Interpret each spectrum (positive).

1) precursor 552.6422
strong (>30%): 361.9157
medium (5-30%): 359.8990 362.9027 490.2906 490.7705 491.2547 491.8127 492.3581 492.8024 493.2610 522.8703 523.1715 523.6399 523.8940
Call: Reads as inorganic or metal-containing ion. RT 18.5 min.

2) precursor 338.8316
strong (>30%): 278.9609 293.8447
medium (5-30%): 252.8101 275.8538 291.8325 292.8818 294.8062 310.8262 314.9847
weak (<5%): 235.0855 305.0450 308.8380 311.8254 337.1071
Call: Reads as inorganic or metal-containing ion. RT 18.8 min.

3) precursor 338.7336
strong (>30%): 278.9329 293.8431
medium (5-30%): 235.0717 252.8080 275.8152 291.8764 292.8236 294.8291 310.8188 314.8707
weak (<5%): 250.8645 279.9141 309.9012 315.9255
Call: Reads as inorganic or metal-containing ion. RT 18.9 min.

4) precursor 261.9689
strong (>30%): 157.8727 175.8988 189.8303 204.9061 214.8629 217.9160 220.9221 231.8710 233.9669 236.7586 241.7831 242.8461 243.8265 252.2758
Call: Reads as inorganic or metal-containing ion. RT 19.1 min.

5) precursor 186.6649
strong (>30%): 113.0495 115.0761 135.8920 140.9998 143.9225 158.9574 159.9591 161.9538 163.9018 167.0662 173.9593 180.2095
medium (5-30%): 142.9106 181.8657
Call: Reads as inorganic or metal-containing ion. RT 19.2 min.

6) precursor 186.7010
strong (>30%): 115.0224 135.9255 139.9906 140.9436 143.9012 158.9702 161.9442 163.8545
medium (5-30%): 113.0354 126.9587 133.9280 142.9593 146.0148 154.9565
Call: Reads as inorganic or metal-containing ion. RT 19.3 min.

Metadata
Species: Fungi
MS platform: amaZon X
Study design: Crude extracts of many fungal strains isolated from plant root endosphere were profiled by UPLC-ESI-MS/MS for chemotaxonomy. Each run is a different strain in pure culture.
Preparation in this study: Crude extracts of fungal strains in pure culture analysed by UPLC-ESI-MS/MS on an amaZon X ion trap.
Material: crude extract of pure fungal culture
Method: UPLC-ESI-MS/MS, amaZon X
Setting: root endosphere isolate
Data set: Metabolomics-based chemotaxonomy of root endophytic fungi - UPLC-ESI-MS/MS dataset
